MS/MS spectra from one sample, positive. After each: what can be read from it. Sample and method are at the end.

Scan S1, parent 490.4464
m/z 490.4463 (I=96) (precursor)
m/z 473.4391 (I=3)
m/z 472.4357 (I=10) (C28H58NO4+ loss of H2O)
m/z 428.4095 (I=3)
m/z 384.3832 (I=8) (C24H50NO2+)
m/z 341.3604 (I=26)
m/z 340.3570 (I=100) (C22H46NO+)
m/z 297.3342 (I=8)
m/z 296.3309 (I=34) (C20H42N+)
m/z 102.0917 (I=18) (C5H12NO+)
m/z 95.0860 (I=3)
m/z 88.0761 (I=27) (C4H10NO+)
m/z 85.1012 (I=3)
m/z 71.0861 (I=6) (C5H11+)
m/z 70.0657 (I=14) (C4H8N+)
m/z 69.0705 (I=3)
m/z 58.0658 (I=4) (C3H8N+)
m/z 57.0705 (I=10) (C4H9+)
-> Tentatively CCCCCCCCCCCCCCCCCCN(CCO)CCOCCOCCOCCO or a related isomer (C28H59NO5, [M+H]+). Retention time: 589 s.
Structure candidates for C28H59NO5 [M+H]+, most likely first: CCCCCCCCCCCCCCCCCCN(CCO)CCOCCOCCOCCO 0.26 | CCCCCCCCCCCCCCCCCCN(CCOCCO)CCOCCOCCO 0.07 | none of these 0.67

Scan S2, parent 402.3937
m/z 402.3938 (I=100) (precursor)
m/z 384.3839 (I=4) (C24H50NO2+ loss of H2O)
m/z 341.3604 (I=15)
m/z 340.3571 (I=62) (C22H46NO+ loss of C2H6O2)
m/z 296.3307 (I=11) (C20H42N+)
m/z 185.0807 (I=6)
m/z 157.0131 (I=4)
m/z 139.0028 (I=3)
m/z 129.0183 (I=13)
m/z 102.0917 (I=14) (C5H12NO+)
m/z 95.0858 (I=3) (C7H11+)
m/z 88.0762 (I=25) (C4H10NO+)
m/z 85.1012 (I=3) (C6H13+)
m/z 81.0704 (I=3) (C6H9+)
m/z 71.0862 (I=4) (C5H11+)
m/z 70.0657 (I=11) (C4H8N+)
m/z 69.0706 (I=2)
m/z 57.0706 (I=9) (C4H9+)
-> Tentatively 2-[2-(2-hydroxyethoxy)ethyl-octadecylamino]ethanol, CCCCCCCCCCCCCCCCCCN(CCO)CCOCCO or a related isomer (C24H51NO3, [M+H]+). Class: Organonitrogen compounds. Retention time: 589 s.
Structure candidates for C24H51NO3 [M+H]+, most likely first: 2-[2-(2-hydroxyethoxy)ethyl-octadecylamino]ethanol, CCCCCCCCCCCCCCCCCCN(CCO)CCOCCO 0.58 | none of these 0.42

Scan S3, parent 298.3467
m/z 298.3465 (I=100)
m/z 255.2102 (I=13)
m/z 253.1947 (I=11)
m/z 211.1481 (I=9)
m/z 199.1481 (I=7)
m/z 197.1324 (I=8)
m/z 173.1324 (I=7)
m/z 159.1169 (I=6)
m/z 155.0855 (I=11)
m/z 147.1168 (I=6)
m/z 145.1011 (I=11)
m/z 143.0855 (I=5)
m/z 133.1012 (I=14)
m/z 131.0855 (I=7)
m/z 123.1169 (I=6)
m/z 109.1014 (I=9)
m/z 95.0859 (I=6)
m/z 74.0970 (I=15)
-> Ion formula C20H44N+; adduct and structure open. Retention time: 590 s.

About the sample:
Source given for the study: environmental samples
Acquired on: Q Exactive HF
Preparation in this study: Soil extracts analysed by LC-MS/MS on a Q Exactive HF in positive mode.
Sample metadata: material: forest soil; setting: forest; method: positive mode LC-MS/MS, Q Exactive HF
Title: Tuebingen Forest Soil Meta-Metabolome
Accession: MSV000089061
